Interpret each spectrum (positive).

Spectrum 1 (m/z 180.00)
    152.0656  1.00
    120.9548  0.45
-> Reads as inorganic or metal-containing ion. A better scan would help confirm this. Estimated probability 0.78. Retention 310 s.

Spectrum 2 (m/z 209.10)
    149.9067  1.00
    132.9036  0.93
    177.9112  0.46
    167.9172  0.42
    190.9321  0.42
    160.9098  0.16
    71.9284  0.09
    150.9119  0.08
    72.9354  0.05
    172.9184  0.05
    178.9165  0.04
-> Reads as inorganic or metal-containing ion. Estimated probability 0.80. Retention 310 s.

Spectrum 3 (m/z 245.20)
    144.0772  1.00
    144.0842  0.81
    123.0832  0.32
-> Reads as inorganic or metal-containing ion. A better scan would help confirm this. Estimated probability 0.78. Retention 310 s.

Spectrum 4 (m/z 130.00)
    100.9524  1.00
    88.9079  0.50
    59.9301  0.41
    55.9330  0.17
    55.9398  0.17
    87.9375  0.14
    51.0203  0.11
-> Reads as inorganic or metal-containing ion. Estimated probability 0.80. Retention 313 s.

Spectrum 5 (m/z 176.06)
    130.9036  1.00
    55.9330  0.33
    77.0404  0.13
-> Reads as inorganic or metal-containing ion. A better scan would help confirm this. Estimated probability 0.78. Retention 314 s.

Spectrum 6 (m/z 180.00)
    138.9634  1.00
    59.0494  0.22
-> Reads as inorganic or metal-containing ion. A better scan would help confirm this. Estimated probability 0.78. Retention 318 s.

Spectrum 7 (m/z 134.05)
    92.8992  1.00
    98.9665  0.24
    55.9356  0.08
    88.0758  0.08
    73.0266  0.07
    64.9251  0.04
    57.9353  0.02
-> Reads as inorganic or metal-containing ion. Estimated probability 0.80. Retention 319 s.

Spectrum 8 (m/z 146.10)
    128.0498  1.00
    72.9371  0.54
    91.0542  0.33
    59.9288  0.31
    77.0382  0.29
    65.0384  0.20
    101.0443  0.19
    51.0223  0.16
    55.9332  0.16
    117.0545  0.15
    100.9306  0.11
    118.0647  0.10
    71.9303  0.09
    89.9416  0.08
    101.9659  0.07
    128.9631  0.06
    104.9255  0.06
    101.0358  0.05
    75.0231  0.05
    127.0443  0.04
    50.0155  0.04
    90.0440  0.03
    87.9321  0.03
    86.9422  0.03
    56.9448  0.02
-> Reads as inorganic or metal-containing ion. A better scan would help confirm this. Estimated probability 0.78. Retention 320 s.

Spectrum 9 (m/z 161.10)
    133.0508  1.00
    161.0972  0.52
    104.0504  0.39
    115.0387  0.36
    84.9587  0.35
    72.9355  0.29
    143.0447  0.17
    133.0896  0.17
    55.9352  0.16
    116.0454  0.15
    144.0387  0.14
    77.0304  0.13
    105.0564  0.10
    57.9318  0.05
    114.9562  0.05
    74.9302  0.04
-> Reads as inorganic or metal-containing ion. A better scan would help confirm this. Estimated probability 0.78. Retention 320 s.

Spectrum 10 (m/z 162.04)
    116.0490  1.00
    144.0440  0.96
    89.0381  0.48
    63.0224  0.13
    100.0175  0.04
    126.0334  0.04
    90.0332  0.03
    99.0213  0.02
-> No confident formula. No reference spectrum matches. Retention 321 s.

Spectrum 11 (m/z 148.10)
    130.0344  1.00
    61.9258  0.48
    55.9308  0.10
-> Reads as inorganic or metal-containing ion. A better scan would help confirm this. Estimated probability 0.78. Retention 322 s.

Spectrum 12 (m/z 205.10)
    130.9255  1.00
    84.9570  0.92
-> Reads as inorganic or metal-containing ion. A better scan would help confirm this. Estimated probability 0.78. Retention 323 s.

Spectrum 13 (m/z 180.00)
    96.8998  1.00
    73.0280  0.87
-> Reads as inorganic or metal-containing ion. A better scan would help confirm this. Estimated probability 0.78. Retention 323 s.

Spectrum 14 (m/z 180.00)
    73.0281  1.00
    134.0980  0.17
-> Reads as inorganic or metal-containing ion. A better scan would help confirm this. Estimated probability 0.78. Retention 326 s.

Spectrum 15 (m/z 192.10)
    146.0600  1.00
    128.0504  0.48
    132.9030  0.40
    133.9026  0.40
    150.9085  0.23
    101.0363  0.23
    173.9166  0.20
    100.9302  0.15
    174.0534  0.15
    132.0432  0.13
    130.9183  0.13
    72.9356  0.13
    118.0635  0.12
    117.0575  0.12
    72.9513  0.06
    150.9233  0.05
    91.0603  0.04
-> Reads as inorganic or metal-containing ion. A better scan would help confirm this. Estimated probability 0.78. The spectrum may be mixed. Retention 327 s.

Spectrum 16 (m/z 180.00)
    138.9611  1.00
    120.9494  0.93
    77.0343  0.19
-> Reads as inorganic or metal-containing ion. A better scan would help confirm this. Estimated probability 0.78. Retention 328 s.

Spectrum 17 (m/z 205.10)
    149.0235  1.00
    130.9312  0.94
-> Reads as inorganic or metal-containing ion. A better scan would help confirm this. Estimated probability 0.78. Retention 331 s.

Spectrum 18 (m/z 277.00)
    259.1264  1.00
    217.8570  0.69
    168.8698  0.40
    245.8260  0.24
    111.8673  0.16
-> Reads as inorganic or metal-containing ion. A better scan would help confirm this. Estimated probability 0.78. Retention 331 s.

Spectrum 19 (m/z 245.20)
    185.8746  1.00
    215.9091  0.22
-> Reads as inorganic or metal-containing ion. A better scan would help confirm this. Estimated probability 0.78. Retention 331 s.

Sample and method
MS platform: ABI Sciex 5600 TripleTOF
Study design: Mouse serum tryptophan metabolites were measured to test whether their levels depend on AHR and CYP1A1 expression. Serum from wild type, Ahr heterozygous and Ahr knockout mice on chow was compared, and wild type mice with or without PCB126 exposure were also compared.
Run type: standard
Sample: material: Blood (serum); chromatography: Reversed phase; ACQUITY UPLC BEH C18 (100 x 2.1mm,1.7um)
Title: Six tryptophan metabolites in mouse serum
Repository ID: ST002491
